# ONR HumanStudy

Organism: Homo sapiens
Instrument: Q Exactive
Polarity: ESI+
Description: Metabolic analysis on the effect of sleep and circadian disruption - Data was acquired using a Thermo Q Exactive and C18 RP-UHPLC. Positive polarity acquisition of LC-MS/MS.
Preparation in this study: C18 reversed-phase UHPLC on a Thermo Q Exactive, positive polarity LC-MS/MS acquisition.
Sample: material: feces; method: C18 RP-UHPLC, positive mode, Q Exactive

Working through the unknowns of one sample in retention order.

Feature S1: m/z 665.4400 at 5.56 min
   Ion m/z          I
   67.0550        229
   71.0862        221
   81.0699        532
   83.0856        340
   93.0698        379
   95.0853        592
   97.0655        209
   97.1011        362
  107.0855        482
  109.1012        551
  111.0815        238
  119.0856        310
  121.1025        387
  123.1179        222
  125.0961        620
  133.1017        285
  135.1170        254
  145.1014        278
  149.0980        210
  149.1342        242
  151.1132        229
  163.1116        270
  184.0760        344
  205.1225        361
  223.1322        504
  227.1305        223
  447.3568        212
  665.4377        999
Fragments with one fitting formula: 151.1132 C10H15O+, 145.1014 C11H13+, 135.1170 C10H15+, 133.1017 C10H13+, 123.1179 C9H15+, 121.1025 C9H13+, 119.0856 C9H11+, 111.0815 C7H11O+, 109.1012 C8H13+, 97.1011 C7H13+, 83.0856 C6H11+, 81.0699 C6H9+, 71.0862 C5H11+, 67.0550 C5H7+. Candidate ion formulas, none certain: C41H61O7+, score 0.18. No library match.

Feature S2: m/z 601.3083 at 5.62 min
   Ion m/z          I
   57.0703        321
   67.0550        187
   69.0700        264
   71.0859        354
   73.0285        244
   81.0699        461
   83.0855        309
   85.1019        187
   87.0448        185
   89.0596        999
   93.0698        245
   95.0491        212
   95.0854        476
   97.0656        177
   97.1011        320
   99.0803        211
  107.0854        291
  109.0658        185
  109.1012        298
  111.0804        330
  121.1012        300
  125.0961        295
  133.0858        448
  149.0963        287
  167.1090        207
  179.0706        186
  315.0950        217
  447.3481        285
Fragments with one fitting formula: 121.1012 C9H13+, 109.1012 C8H13+, 109.0658 C7H9O+, 97.1011 C7H13+, 89.0596 C4H9O2+, 87.0448 C4H7O2+, 85.1019 C6H13+, 83.0855 C6H11+, 81.0699 C6H9+, 73.0285 C3H5O2+, 71.0859 C5H11+, 69.0700 C5H9+, 67.0550 C5H7+, 57.0703 C4H9+. Formula: undetermined. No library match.

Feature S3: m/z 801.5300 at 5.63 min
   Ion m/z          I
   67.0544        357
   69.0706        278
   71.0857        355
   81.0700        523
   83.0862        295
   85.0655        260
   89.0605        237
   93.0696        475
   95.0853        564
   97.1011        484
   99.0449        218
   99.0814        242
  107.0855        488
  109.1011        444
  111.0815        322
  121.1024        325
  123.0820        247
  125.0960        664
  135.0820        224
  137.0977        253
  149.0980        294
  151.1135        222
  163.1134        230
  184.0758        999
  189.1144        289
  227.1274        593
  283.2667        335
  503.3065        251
Fragments with one fitting formula: 121.1024 C9H13+, 111.0815 C7H11O+, 97.1011 C7H13+, 89.0605 C4H9O2+, 83.0862 C6H11+, 81.0700 C6H9+, 71.0857 C5H11+, 69.0706 C5H9+, 67.0544 C5H7+. Formula: undetermined. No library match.

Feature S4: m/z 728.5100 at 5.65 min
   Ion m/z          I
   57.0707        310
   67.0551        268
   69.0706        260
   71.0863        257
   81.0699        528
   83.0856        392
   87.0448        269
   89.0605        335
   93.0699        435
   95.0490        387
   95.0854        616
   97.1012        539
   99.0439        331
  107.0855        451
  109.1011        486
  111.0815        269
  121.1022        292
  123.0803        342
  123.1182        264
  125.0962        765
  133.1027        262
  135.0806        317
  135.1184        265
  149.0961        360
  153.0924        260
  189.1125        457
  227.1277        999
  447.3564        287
Fragments with one fitting formula: 123.1182 C9H15+, 121.1022 C9H13+, 111.0815 C7H11O+, 97.1012 C7H13+, 93.0699 C7H9+, 89.0605 C4H9O2+, 87.0448 C4H7O2+, 83.0856 C6H11+, 81.0699 C6H9+, 71.0863 C5H11+, 69.0706 C5H9+, 67.0551 C5H7+, 57.0707 C4H9+. Candidate ion formulas, none certain: C43H70NO8+, score 0.15. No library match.

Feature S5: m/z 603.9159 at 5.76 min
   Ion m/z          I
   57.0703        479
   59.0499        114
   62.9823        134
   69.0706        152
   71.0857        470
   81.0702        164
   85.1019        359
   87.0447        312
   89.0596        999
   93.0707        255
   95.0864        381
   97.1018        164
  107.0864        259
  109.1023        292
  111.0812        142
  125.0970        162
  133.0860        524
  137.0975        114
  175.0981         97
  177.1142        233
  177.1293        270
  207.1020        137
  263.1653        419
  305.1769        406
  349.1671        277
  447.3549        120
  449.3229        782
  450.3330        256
Fragments with one fitting formula: 137.0975 C9H13O+, 109.1023 C8H13+, 107.0864 C8H11+, 97.1018 C7H13+, 95.0864 C7H11+, 93.0707 C7H9+, 89.0596 C4H9O2+, 87.0447 C4H7O2+, 85.1019 C6H13+, 81.0702 C6H9+, 71.0857 C5H11+, 69.0706 C5H9+, 59.0499 C3H7O+, 57.0703 C4H9+. Formula: undetermined. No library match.

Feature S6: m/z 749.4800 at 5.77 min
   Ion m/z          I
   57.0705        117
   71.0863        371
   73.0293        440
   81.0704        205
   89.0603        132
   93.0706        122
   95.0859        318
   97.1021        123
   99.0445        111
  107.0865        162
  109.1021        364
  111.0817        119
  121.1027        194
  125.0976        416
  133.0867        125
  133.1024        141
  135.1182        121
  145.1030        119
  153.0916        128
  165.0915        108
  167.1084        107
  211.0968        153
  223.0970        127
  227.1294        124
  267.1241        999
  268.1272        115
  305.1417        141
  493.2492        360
Fragments with one fitting formula: 135.1182 C10H15+, 121.1027 C9H13+, 111.0817 C7H11O+, 109.1021 C8H13+, 107.0865 C8H11+, 97.1021 C7H13+, 95.0859 C7H11+, 93.0706 C7H9+, 89.0603 C4H9O2+, 81.0704 C6H9+, 73.0293 C3H5O2+, 71.0863 C5H11+, 57.0705 C4H9+. Formula: undetermined. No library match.

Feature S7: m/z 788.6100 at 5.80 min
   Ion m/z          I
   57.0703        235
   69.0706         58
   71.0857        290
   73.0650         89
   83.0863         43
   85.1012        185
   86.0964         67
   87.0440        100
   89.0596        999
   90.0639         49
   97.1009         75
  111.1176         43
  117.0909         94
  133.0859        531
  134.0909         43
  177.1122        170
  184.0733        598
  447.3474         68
Fragments with one fitting formula: 97.1009 C7H13+, 89.0596 C4H9O2+, 87.0440 C4H7O2+, 86.0964 C5H12N+, 85.1012 C6H13+, 71.0857 C5H11+, 69.0706 C5H9+, 57.0703 C4H9+. Formula: undetermined. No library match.

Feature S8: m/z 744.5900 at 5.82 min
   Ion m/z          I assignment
   57.0703        284    C4H9+
   71.0862        374   C5H11+
   73.0290         69  C3H5O2+
   73.0653         63   C4H9O+
   81.0704        162    C6H9+
   83.0857        124   C6H11+
   85.1018        199   C6H13+
   87.0448        215  C4H7O2+
   89.0597        999  C4H9O2+
   93.0704         95    C7H9+
   95.0495         63   C6H7O+
   95.0862        188   C7H11+
   97.1020        204   C7H13+
   99.0447         63  C5H7O2+
  107.0863         92   C8H11+
  109.0655         63   C7H9O+
  109.1023        180   C8H13+
  125.0971        173
  133.0860        496 C6H13O3+
  151.1127         65 C10H15O+
  177.1145        170
  184.0747        118 C12H10NO+
  189.1143         86
  227.1293        121 C12H19O4+
  311.2965         67 C20H39O2+
  312.3022         66
  417.2306        184 C17H37O11+
  445.2584         68
[M+NH4]+ of C38H78O12; a weak lead is CCCCCCCCCCCCCCCCOCCOCCOCCOCCOCCOCCOCCOCCOCCOCCOCCO or something close to it.
Possible structures for C38H78O12 [M+NH4]+ (probability): 0.60 CCCCCCCCCCCCCCCCOCCOCCOCCOCCOCCOCCOCCOCCOCCOCCOCCO; 0.40 other

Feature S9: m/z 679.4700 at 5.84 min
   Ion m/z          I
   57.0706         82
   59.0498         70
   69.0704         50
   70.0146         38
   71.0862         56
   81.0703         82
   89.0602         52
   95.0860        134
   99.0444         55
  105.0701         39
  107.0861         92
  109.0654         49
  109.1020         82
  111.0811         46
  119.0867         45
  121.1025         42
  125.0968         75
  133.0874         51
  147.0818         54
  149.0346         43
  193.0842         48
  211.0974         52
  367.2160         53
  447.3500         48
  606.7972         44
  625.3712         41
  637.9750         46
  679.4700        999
Fragments with one fitting formula: 121.1025 C9H13+, 109.1020 C8H13+, 107.0861 C8H11+, 105.0701 C8H9+, 95.0860 C7H11+, 89.0602 C4H9O2+, 81.0703 C6H9+, 71.0862 C5H11+, 69.0704 C5H9+, 59.0498 C3H7O+, 57.0706 C4H9+. Formula: undetermined. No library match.

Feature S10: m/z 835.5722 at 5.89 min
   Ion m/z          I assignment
   57.0706        195    C4H9+
   67.0548         61    C5H7+
   71.0863        220   C5H11+
   73.0653         97   C4H9O+
   81.0704         68    C6H9+
   83.0862         41   C6H11+
   87.0447        180  C4H7O2+
   89.0596        999  C4H9O2+
  111.0810         54  C7H11O+
  117.0917        103 C6H13O2+
  125.0970         53
  133.0876        492
  177.1136         62 C8H17O4+
  226.0831         49
  290.1138         51
  327.0353         53
  353.2321         74
  418.9293         50
  521.4052         58 C28H57O8+
  684.4486         55
  695.3588         58
  711.8480         55
  820.4391         66
[M+Na]+ of C42H84O14; a weak lead is CCCCCCCCCCCCCCCCCC(=O)OCCOCCOCCOCCOCCOCCOCCOCCOCCOCCOCCOCCO or something close to it. Likely class: Fatty Acyls. This ion alone may not settle the call.

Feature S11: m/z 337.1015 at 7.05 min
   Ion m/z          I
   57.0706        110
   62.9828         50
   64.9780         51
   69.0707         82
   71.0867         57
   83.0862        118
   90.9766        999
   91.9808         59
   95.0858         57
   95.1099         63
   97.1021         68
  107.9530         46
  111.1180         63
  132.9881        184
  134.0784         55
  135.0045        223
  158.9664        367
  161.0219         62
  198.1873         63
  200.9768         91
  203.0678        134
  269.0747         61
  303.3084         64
Fragments with one fitting formula: 111.1180 C8H15+, 97.1021 C7H13+, 95.0858 C7H11+, 83.0862 C6H11+, 71.0867 C5H11+, 69.0707 C5H9+, 57.0706 C4H9+. Formula: undetermined. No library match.

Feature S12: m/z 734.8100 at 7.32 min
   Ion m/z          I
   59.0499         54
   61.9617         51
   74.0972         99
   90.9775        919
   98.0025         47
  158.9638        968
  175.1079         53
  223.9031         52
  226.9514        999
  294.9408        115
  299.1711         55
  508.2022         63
Likely salt cluster ion: C8H4O10Cl2F12Na6K+.

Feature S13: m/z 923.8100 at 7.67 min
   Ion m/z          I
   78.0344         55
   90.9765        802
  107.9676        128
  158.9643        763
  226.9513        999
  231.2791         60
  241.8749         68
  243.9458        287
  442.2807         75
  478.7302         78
Likely salt cluster ion: C12H12NO27Na14+.

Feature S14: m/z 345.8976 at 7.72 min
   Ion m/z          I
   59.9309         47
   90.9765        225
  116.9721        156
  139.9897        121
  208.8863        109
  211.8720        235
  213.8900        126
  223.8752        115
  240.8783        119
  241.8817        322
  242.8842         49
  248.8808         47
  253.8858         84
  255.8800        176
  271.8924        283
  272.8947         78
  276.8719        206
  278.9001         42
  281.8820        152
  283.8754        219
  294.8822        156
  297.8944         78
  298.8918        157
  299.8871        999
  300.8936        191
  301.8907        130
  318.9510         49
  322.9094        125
Reads as inorganic or metal-containing ion.
